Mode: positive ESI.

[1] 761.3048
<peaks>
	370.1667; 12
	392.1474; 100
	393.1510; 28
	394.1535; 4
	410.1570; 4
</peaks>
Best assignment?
Best ion formula, uncertain: C42H46N2NaO10+. Another ion of the same compound would help confirm this. Confidence 0.52. RT 433 s.

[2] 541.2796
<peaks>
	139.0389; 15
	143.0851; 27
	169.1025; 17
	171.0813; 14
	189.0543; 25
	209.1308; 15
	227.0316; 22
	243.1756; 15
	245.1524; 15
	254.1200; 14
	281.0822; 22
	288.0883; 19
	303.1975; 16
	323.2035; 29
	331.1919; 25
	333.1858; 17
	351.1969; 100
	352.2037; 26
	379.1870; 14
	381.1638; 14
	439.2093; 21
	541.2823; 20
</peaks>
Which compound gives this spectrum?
Best ion formula, uncertain: C31H41O8+. Confidence 0.69. RT 423 s.
Peak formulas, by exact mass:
  541.2823: C31H41O8+ (precursor)
  439.2093: C26H31O6+ (loss of C5H10O2)
  352.2037: C23H28O3+•
  351.1969: C23H27O3+ (loss of C8H14O5)
  333.1858: C23H25O2+
  331.1919: C20H27O4+
  281.0822: C17H13O4+
  245.1524: C16H21O2+
  243.1756: C17H23O+
  189.0543: C11H9O3+
  171.0813: C12H11O+
  143.0851: C11H11+
  139.0389: C7H7O3+

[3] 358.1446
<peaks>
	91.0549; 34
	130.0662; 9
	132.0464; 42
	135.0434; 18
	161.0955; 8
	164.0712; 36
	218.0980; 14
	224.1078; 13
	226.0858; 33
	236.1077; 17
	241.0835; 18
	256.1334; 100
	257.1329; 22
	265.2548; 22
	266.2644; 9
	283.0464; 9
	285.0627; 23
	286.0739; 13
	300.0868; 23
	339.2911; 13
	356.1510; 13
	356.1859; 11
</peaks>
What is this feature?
Fragments with one fitting formula: 91.0549 C7H7+. Often a marker: 91.0549 (benzyl or tropylium); isomers are possible. Formula candidates: C20H21FNO4+, score 0.35. RT 425 s.

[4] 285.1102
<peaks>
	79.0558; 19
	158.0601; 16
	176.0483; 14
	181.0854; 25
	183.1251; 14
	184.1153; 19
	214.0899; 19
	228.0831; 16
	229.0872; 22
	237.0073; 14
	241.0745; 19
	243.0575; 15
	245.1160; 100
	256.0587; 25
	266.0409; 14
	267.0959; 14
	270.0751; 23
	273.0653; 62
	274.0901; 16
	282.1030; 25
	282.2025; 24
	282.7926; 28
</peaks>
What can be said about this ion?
Best ion formula, uncertain: C15H18NaO4+. Some main peaks are unassigned, so the spectrum may be mixed. RT 395 s.

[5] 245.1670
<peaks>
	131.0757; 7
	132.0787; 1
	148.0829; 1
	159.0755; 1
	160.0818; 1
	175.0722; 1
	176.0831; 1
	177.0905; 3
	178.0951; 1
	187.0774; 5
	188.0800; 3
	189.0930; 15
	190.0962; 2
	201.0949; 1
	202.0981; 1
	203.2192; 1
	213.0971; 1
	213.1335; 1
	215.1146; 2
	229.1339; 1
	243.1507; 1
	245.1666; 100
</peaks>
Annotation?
Not annotated. RT 440 s.

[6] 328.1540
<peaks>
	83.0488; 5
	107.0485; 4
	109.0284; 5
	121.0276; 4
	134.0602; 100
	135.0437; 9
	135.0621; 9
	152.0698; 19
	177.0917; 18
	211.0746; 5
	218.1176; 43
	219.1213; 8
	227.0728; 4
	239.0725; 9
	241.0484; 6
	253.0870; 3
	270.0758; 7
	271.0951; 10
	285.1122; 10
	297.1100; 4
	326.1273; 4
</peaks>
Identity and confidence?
C19H22NO4+; most likely C19H21NO4 as [M+H]+. No structure assigned. Confidence 0.85. RT 414 s.
Peak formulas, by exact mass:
  297.1100: C18H17O4+ (loss of CH5N)
  285.1122: C17H17O4+ (loss of C2H5N)
  271.0951: C16H15O4+ (loss of C3H7N)
  270.0758: C15H12NO4+ (loss of C4H10)
  241.0484: C14H9O4+ (loss of C5H13N)
  218.1176: C13H16NO2+ (loss of C6H6O2)
  211.0746: C14H11O2+ (loss of C5H11NO2)
  177.0917: C11H13O2+ (loss of C8H9NO2)
  152.0698: C8H10NO2+ (loss of C11H12O2)
  135.0437: C8H7O2+ (loss of C11H15NO2)
  134.0602: C8H8NO+ (loss of C11H14O3)
  121.0276: C7H5O2+
  109.0284: C6H5O2+
  83.0488: C5H7O+

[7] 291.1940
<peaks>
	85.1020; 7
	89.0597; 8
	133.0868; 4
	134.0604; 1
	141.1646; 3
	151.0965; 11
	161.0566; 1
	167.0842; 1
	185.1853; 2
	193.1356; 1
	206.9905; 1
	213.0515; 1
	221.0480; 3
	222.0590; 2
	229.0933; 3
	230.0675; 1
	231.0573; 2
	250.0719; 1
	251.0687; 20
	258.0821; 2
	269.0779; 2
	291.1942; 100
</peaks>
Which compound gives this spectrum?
Fragments with one fitting formula: 141.1646 C10H21+, 133.0868 C6H13O3+, 89.0597 C4H9O2+, 85.1020 C6H13+. Often a marker: 133.0868 (polyethylene glycol unit), 89.0597 (polyethylene glycol unit); isomers are possible. RT 405 s.

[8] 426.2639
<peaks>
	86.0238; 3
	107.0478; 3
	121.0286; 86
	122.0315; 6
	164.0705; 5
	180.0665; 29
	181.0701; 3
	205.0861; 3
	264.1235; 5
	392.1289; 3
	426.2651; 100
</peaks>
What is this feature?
Best ion formula, uncertain: C26H36NO4+. Confidence 0.53. RT 383 s.
Peak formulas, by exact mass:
  426.2651: C26H36NO4+ (precursor)
  264.1235: C14H18NO4+ (loss of C12H18)
  205.0861: C12H13O3+
  180.0665: C9H10NO3+
  164.0705: C9H10NO2+
  121.0286: C7H5O2+

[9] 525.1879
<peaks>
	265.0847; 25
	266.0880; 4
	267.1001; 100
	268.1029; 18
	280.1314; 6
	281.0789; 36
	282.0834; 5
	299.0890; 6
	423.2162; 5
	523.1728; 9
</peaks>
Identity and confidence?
Best ion formula, uncertain: C30H30NaO7+. Confidence 0.68. RT 377 s.
Peak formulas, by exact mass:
  299.0890: C15H16NaO5+

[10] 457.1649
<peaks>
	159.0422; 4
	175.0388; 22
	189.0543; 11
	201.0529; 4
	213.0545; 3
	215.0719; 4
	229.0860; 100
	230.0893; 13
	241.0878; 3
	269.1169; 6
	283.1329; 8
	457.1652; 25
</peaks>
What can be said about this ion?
Best ion formula, uncertain: C28H25O6+. Confidence 0.82. RT 369 s.
Peak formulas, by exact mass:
  457.1652: C28H25O6+ (precursor)
  283.1329: C18H19O3+ (loss of C10H6O3)
  269.1169: C17H17O3+ (loss of C11H8O3)
  229.0860: C14H13O3+
  189.0543: C11H9O3+
  175.0388: C10H7O3+

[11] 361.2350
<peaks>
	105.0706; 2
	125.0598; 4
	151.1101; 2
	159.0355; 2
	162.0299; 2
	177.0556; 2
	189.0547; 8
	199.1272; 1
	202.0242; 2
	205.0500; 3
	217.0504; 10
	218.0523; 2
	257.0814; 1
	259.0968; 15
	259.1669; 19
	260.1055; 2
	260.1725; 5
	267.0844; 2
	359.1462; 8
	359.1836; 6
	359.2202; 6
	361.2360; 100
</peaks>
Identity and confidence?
Best ion formula, uncertain: C20H34NaO4+. RT 383 s.

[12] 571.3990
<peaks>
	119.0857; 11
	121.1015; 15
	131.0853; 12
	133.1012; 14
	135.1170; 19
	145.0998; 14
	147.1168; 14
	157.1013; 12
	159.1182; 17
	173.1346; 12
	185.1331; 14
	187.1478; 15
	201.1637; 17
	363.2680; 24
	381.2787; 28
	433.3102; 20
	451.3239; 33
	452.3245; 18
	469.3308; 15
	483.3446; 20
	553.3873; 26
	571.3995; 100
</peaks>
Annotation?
Composition C35H55O6+; not identified further. Confidence 0.99. RT 436 s.
Peak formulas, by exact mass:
  571.3995: C35H55O6+ (precursor)
  553.3873: C35H53O5+ (loss of H2O)
  483.3446: C31H47O4+ (loss of C4H8O2)
  469.3308: C30H45O4+ (loss of C5H10O2)
  381.2787: C26H37O2+ (loss of C9H18O4)
  363.2680: C26H35O+
  201.1637: C15H21+
  187.1478: C14H19+
  185.1331: C14H17+
  157.1013: C12H13+
  147.1168: C11H15+
  135.1170: C10H15+
  133.1012: C10H13+
  131.0853: C10H11+
  121.1015: C9H13+
  119.0857: C9H11+

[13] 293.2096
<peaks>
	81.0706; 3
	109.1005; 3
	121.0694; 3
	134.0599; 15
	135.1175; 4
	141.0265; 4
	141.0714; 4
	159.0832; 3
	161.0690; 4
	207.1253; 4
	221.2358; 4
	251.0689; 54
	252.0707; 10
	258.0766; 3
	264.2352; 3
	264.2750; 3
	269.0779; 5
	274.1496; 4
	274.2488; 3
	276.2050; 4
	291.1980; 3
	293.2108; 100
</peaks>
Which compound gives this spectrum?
Best ion formula, uncertain: C18H29O3+. This scan alone may not settle the call. RT 390 s.

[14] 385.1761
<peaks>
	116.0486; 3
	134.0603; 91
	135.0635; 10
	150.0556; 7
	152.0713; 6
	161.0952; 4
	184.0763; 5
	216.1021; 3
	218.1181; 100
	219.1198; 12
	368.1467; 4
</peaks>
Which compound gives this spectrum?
C21H25N2O5+; most likely C21H24N2O5 as [M+H]+. No structure assigned. Confidence 0.87. RT 380 s.
Peak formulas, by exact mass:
  218.1181: C13H16NO2+ (loss of C8H9NO3)
  184.0763: C12H10NO+
  152.0713: C8H10NO2+
  150.0556: C8H8NO2+
  134.0603: C8H8NO+

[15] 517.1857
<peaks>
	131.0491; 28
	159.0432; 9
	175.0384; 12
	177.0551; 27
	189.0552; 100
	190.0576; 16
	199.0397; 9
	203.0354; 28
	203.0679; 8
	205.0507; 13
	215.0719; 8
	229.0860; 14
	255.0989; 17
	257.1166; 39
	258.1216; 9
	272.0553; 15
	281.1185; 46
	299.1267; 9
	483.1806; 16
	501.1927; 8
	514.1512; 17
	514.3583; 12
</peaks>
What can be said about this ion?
C30H29O8+; most likely C30H28O8 as [M+H]+. No structure assigned. Confidence 0.82. RT 429 s.
Peak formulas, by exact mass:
  299.1267: C18H19O4+
  281.1185: C18H17O3+
  257.1166: C16H17O3+
  229.0860: C14H13O3+
  205.0507: C11H9O4+
  199.0397: C12H7O3+
  189.0552: C11H9O3+
  177.0551: C10H9O3+
  175.0384: C10H7O3+
  159.0432: C10H7O2+
  131.0491: C9H7O+

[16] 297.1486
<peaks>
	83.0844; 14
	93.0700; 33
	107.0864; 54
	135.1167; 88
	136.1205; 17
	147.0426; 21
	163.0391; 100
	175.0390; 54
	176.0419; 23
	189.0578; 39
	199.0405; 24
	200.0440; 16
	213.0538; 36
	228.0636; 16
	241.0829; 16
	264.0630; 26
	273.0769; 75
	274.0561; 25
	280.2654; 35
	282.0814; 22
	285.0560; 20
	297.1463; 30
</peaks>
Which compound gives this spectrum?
Composition C19H21O3+; not identified further. RT 368 s.

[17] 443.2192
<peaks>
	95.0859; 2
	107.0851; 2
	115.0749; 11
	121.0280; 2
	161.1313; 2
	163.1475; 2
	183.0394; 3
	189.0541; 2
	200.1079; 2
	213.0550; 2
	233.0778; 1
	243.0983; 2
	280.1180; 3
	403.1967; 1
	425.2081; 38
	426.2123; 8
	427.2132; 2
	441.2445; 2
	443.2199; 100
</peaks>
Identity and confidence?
Best ion formula, uncertain: C24H31N2O6+. Confidence 0.60. RT 443 s.
Peak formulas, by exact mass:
  443.2199: C24H31N2O6+ (precursor)
  425.2081: C24H29N2O5+ (loss of H2O)
  280.1180: C14H18NO5+ (loss of C10H13NO)
  243.0983: C10H15N2O5+
  213.0550: C13H9O3+
  200.1079: C13H14NO+
  189.0541: C11H9O3+
  183.0394: C7H7N2O4+
  163.1475: C12H19+
  161.1313: C12H17+
  121.0280: C7H5O2+
  115.0749: C6H11O2+
  107.0851: C8H11+
  95.0859: C7H11+

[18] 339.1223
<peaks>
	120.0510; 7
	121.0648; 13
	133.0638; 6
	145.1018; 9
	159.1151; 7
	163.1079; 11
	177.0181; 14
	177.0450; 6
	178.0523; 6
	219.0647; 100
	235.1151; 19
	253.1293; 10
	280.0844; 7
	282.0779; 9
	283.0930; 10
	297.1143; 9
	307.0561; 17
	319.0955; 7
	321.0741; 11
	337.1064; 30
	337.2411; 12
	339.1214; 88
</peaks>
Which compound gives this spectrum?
Best ion formula, uncertain: C20H19O5+. Confidence 0.84. RT 400 s.
Peak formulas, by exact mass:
  339.1214: C20H19O5+ (precursor)
  219.0647: C12H11O4+ (loss of C8H8O)
  177.0181: C9H5O4+ (loss of C11H14O)
  145.1018: C11H13+ (loss of C9H6O5)
  133.0638: C9H9O+
  121.0648: C8H9O+

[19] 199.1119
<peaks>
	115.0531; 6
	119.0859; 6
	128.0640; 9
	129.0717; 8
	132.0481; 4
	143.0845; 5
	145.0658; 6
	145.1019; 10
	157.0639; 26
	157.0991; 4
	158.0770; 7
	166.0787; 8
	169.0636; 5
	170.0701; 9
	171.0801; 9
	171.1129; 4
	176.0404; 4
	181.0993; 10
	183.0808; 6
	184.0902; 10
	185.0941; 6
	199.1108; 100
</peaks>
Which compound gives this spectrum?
Composition C14H15O+; not identified further. RT 382 s.

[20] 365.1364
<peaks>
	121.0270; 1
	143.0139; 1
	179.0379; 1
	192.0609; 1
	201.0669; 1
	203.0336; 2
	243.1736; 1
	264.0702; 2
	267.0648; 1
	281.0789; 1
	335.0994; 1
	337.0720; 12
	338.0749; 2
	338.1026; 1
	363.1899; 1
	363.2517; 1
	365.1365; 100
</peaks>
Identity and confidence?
Composition C20H22NaO5+; not identified further. Another ion of the same compound would help confirm this. RT 422 s.

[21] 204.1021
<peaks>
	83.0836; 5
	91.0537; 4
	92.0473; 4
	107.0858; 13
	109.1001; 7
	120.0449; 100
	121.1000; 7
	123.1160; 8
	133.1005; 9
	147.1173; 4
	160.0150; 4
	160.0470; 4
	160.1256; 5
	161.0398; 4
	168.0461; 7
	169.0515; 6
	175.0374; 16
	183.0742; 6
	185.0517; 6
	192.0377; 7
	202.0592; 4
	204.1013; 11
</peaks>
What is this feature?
C12H14NO2+; most likely C12H13NO2 as [M+H]+. No structure assigned. Confidence 0.87. RT 380 s.
Peak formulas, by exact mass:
  204.1013: C12H14NO2+ (precursor)
  133.1005: C10H13+ (loss of C2HNO2)
  120.0449: C7H6NO+ (loss of C5H8O)
  107.0858: C8H11+ (loss of C4H3NO2)
  91.0537: C7H7+ (loss of C5H7NO2)

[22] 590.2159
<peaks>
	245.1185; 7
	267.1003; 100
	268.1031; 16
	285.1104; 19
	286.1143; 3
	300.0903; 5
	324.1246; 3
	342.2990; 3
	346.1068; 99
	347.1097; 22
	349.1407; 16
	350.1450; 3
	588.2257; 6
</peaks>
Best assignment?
Best ion formula, uncertain: C34H33NNaO7+. Confidence 0.65. RT 394 s.
Peak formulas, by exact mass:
  349.1407: C20H22NaO4+
  245.1185: C15H17O3+

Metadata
Organism or sample type: Citrus sinensis
Acquired on: maXis 4G
Preparation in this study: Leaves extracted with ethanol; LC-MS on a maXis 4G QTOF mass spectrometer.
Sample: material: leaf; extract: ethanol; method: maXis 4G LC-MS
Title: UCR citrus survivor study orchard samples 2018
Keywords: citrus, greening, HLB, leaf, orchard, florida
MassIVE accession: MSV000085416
